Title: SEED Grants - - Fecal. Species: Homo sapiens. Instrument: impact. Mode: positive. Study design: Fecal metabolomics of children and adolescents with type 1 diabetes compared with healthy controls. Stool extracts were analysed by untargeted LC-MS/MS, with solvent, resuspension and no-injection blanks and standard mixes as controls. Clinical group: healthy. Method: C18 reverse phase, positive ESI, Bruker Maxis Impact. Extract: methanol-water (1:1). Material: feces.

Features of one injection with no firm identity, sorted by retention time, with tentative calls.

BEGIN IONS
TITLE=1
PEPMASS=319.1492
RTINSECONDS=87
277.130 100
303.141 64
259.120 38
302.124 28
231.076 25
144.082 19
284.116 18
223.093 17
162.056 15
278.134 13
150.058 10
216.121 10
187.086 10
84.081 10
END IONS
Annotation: Likely metal adduct ion. Confidence 0.59.

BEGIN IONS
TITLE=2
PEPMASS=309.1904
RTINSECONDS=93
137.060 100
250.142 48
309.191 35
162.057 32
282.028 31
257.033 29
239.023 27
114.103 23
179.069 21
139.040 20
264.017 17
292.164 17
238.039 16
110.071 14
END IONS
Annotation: Precursor loses NH3 to 292.164. Ranked ion formulas (unconfirmed): C15H25N4O3+ (66% of fragment height). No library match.

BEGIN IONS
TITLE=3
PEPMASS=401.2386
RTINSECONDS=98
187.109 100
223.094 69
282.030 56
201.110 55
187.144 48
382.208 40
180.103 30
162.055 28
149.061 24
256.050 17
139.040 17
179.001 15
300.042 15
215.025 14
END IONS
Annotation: No formula scored well. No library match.

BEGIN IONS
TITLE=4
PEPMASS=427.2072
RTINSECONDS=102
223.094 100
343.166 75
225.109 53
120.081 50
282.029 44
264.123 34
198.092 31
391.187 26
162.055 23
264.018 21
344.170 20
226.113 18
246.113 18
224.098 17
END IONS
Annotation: Precursor loses 2 H2O to 391.187. No formula scored well. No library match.

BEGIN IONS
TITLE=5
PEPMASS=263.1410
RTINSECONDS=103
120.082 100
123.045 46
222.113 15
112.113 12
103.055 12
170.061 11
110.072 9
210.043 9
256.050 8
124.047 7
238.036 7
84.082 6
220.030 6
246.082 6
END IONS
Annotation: Small ions: 112.113 C7H14N+, 84.082 C5H10N+. Ranked ion formulas (unconfirmed): C14H19N2O3+ (62% of fragment height). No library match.

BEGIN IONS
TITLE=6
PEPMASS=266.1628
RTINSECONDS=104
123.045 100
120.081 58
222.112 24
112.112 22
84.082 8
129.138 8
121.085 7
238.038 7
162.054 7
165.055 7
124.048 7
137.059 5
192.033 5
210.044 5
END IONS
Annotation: Small ions: 129.138 C7H17N2+, 112.112 C7H14N+, 84.082 C5H10N+. Ranked ion formulas (unconfirmed): C12H20N5O2+ (73% of fragment height). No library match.

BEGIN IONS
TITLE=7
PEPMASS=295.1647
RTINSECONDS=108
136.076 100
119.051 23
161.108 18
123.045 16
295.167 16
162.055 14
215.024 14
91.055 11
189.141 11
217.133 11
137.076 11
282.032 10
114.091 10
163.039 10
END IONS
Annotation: Likely formula C15H22N2O4 ([M+H]+, ion C15H23N2O4+). Likely class: Carboxylic acids and derivatives. Confidence 0.87.
Candidates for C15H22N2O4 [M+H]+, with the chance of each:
2-(6-aminohexanoylamino)-3-(4-hydroxyphenyl)propanoic acid, NCCCCCC(=O)NC(Cc1ccc(O)cc1)C(=O)O: 45%
H-Leu-Tyr-OH, CC(C)CC(N)C(=O)NC(Cc1ccc(O)cc1)C(=O)O: 14%
Ile-Tyr, CCC(C)C(N)C(=O)NC(Cc1ccc(O)cc1)C(=O)O: 6%
H-Tyr-Ile-OH, CCC(C)C(NC(=O)C(N)Cc1ccc(O)cc1)C(=O)O: 5%
2-(5-aminohexanoylamino)-3-(4-hydroxyphenyl)propanoic acid, CC(N)CCCC(=O)NC(Cc1ccc(O)cc1)C(=O)O: 5%
none of these: 25%
Peaks:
m/z 295.167 precursor
m/z 217.133 C13H17N2O+ loss of C2H6O3
m/z 189.141 C12H17N2+
m/z 163.039 C9H7O3+
m/z 162.055 C9H8NO2+
m/z 161.108 C10H13N2+
m/z 136.076 C8H10NO+
m/z 123.045 C7H7O2+
m/z 119.051 C8H7O+
m/z 114.091 C6H12NO+
m/z 91.055 C7H7+

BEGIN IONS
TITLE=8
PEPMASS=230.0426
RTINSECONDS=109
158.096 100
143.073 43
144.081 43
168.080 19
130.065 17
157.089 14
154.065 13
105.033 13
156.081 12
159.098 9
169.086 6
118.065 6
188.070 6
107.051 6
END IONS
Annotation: The ion is C10H9NNaO4+. This ion alone may not settle the call. Much of the strong signal is not assigned to this ion.

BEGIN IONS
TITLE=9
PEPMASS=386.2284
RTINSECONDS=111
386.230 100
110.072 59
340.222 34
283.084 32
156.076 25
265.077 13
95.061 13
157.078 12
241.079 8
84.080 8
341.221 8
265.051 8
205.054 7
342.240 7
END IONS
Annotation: Precursor loses CO2 to 342.240, CH2O2 to 340.222. Small ions: 84.080 C5H10N+. No formula scored well. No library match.

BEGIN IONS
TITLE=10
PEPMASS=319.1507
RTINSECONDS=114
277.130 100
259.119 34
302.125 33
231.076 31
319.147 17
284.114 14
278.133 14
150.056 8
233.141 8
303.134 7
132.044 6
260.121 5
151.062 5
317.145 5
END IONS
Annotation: Ion formula probably C14H19N6O3+. Confidence 0.77.
Peaks:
m/z 302.125 C14H16N5O3+ loss of NH3
m/z 284.114 C14H14N5O2+ loss of H2O + NH3
m/z 277.130 C13H17N4O3+ loss of CH2N2
m/z 259.119 C13H15N4O2+ loss of CH4N2O
m/z 233.141 C12H17N4O+ loss of C2H2N2O2
m/z 231.076 C12H11N2O3+ loss of C2H8N4
m/z 151.062 C6H7N4O+
m/z 150.056 C8H8NO2+
m/z 132.044 C8H6NO+

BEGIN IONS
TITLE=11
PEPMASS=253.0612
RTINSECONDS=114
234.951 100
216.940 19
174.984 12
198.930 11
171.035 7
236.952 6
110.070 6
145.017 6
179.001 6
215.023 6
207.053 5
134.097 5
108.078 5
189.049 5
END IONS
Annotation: Likely iron adduct ion: FeC8H18N2O2Na+. Confidence 0.56.

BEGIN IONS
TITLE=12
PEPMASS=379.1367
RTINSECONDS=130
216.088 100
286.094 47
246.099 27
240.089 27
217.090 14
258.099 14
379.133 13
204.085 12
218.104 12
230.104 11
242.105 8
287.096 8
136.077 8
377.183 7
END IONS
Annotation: Likely formula C15H18N6O6 ([M+H]+, ion C15H19N6O6+). Confidence 0.87.
Candidates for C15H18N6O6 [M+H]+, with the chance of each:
COC(=O)NC(C(=O)O)C(O)Cc1c(C)nc2n(C)c3nc[nH]c3c(=O)n12 (in silico): 22%
none of these: 78%
Peaks:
m/z 286.094 C13H12N5O3+ loss of C2H7NO3
m/z 136.077 C8H10NO+

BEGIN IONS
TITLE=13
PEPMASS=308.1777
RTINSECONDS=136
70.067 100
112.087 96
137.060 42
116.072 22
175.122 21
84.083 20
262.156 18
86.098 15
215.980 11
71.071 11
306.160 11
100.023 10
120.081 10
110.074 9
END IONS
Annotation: Small ions: 116.072 C5H10NO2+, 86.098 C5H12N+, 84.083 C5H10N+, 70.067 C4H8N+. No formula scored well. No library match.

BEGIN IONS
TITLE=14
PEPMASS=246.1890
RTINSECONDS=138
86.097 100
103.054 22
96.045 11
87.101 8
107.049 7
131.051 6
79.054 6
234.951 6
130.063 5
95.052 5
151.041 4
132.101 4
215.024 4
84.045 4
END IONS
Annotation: Small ions: 86.097 C5H12N+. Ranked ion formulas (unconfirmed): C13H28NOS+ (54% of fragment height). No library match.

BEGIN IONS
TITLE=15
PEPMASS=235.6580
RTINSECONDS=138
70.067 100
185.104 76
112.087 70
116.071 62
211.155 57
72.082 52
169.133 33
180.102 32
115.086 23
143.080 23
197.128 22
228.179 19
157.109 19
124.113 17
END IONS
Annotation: No formula scored well. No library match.

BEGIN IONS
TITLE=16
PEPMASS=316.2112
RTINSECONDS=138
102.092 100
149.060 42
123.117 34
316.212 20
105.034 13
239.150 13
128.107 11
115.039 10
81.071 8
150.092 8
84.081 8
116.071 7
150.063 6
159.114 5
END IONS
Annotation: Likely formula C16H29NO5 ([M+H]+, ion C16H30NO5+). Likely class: Fatty Acyls. Confidence 0.86.
Candidates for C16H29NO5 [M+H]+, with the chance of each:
COC(=O)CCC(=O)OCCN1C(C)(C)CC(O)CC1(C)C: 21%
COC(=O)CCC(=O)OC1CC(C)(C)N(CCO)C(C)(C)C1 (in silico): 6%
none of these: 73%
Peaks:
m/z 316.212 precursor
m/z 150.092 C9H12NO+
m/z 149.060 C9H9O2+
m/z 128.107 C7H14NO+
m/z 123.117 C9H15+
m/z 116.071 C5H10NO2+
m/z 115.039 C5H7O3+
m/z 105.034 C7H5O+
m/z 102.092 C5H12NO+
m/z 84.081 C5H10N+
m/z 81.071 C6H9+

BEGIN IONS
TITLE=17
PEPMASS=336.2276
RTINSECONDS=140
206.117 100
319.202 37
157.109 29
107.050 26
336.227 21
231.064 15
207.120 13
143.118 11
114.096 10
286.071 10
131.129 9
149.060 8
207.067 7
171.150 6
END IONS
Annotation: Precursor loses NH3 to 319.202. Ranked ion formulas (unconfirmed): C18H30N3O3+ (69% of fragment height). The first would be C18H29N3O3 as [M+H]+. Under C18H30N3O3+: assigned ions: 319.202 C18H27N2O3+, 206.117 C12H16NO2+, 171.150 C9H19N2O+, 149.060 C9H9O2+, 143.118 C7H15N2O+, 107.050 C7H7O+. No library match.

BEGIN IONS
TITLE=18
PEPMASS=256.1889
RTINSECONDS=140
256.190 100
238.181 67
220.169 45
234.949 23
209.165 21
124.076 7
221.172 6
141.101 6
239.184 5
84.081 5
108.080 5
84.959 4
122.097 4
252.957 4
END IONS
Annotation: Precursor loses H2O to 238.181, 2 H2O to 220.169. Small ions: 84.081 C5H10N+. No formula scored well. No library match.

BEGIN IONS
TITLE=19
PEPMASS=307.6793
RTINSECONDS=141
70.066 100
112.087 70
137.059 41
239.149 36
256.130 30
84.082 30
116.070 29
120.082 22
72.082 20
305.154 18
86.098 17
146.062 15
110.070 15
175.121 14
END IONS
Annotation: Small ions: 86.098 C5H12N+, 84.082 C5H10N+, 72.082 C4H10N+, 70.066 C4H8N+. No formula scored well. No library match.

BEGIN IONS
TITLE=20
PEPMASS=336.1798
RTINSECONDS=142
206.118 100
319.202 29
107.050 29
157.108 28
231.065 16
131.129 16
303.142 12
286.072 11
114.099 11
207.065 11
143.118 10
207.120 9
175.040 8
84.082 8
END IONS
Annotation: Ion formula probably C18H26NO5+. The call may need more than this one scan. Confidence 0.52.
Peaks:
m/z 207.065 C11H11O4+
m/z 206.118 C12H16NO2+
m/z 175.040 C10H7O3+
m/z 107.050 C7H7O+
m/z 84.082 C5H10N+

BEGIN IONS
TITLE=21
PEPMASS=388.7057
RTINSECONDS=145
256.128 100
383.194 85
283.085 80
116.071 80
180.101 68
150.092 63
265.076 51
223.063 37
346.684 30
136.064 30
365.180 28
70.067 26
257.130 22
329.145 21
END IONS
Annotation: Small ions: 116.071 C5H10NO2+, 70.067 C4H8N+. No formula scored well. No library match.

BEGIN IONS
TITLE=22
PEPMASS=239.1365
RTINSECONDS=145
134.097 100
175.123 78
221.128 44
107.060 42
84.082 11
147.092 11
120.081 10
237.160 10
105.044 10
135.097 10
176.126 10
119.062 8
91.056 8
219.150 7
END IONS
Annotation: Likely formula C12H18N2O3 ([M+H]+, ion C12H19N2O3+). A better scan would help confirm this. Confidence 0.82.
Peaks:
m/z 221.128 C12H17N2O2+ loss of H2O
m/z 175.123 C11H15N2+ loss of CH2O2 + H2O
m/z 147.092 C9H11N2+ loss of C3H8O3
m/z 134.097 C9H12N+
m/z 120.081 C8H10N+
m/z 119.062 C7H7N2+
m/z 107.060 C6H7N2+
m/z 105.044 C6H5N2+
m/z 91.056 C7H7+
m/z 84.082 C5H10N+

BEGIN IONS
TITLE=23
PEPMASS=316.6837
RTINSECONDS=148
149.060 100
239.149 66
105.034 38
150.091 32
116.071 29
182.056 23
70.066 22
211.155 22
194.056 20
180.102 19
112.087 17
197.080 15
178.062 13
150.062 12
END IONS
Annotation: Small ions: 116.071 C5H10NO2+, 70.066 C4H8N+. No formula scored well. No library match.

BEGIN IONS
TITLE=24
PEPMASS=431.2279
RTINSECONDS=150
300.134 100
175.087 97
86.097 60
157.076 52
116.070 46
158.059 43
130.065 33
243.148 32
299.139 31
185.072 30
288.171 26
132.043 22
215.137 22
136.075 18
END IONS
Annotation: Likely formula C22H30N4O5 ([M+H]+, ion C22H31N4O5+). Confidence 0.79.
Peaks:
m/z 300.134 C16H18N3O3+
m/z 288.171 C16H22N3O2+
m/z 185.072 C11H9N2O+
m/z 175.087 C10H11N2O+
m/z 157.076 C10H9N2+
m/z 136.075 C8H10NO+
m/z 130.065 C9H8N+
m/z 116.070 C5H10NO2+
m/z 86.097 C5H12N+

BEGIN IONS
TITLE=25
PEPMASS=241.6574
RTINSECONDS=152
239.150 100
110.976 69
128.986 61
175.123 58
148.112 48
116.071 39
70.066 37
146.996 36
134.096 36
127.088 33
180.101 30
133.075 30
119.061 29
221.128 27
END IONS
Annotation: No formula scored well. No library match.

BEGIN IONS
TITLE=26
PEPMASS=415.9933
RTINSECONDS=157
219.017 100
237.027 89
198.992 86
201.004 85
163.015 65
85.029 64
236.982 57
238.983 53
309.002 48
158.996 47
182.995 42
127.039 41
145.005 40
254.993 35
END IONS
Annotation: Likely metal adduct ion. Confidence 0.57.

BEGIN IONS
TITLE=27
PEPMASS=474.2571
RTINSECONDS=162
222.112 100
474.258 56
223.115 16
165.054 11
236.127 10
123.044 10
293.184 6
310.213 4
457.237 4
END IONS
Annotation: Likely Di-dihydrocaffeoyl spermidine, O=C(CCc1ccc(O)c(O)c1)NCCCCNCCCNC(=O)CCc1ccc(O)c(O)c1 (C25H35N3O6, [M+H]+). Likely class: Phenols. Confidence 0.78.
Candidates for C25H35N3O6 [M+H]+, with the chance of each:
Di-dihydrocaffeoyl spermidine, O=C(CCc1ccc(O)c(O)c1)NCCCCNCCCNC(=O)CCc1ccc(O)c(O)c1: 78%
NCCCCN(CCCNC(=O)CCc1ccc(O)c(O)c1)C(=O)CCc1ccc(O)c(O)c1: 6%
NCCCNCCCCN(C(=O)CCc1ccc(O)c(O)c1)C(=O)CCc1ccc(O)c(O)c1: 3%
NCCCN(CCCCNC(=O)CCc1ccc(O)c(O)c1)C(=O)CCc1ccc(O)c(O)c1: 3%
none of these: 10%
Peaks:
m/z 474.258 precursor
m/z 457.237 C25H33N2O6+ loss of NH3
m/z 310.213 C16H28N3O3+
m/z 123.044 C7H7O2+ (piece *Cc1ccc(O)c(O)c1)

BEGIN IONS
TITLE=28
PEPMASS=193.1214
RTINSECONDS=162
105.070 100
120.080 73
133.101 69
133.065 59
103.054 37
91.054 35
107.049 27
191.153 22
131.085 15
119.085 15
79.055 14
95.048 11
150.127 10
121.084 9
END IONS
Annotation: Precursor loses C2H4O2 to 133.101. Small ions: 79.055 C6H7+. No formula scored well. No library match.

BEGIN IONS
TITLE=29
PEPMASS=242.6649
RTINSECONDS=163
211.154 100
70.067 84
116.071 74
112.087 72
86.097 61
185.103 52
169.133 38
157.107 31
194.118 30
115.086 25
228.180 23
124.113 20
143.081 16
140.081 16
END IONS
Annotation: No formula scored well. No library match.
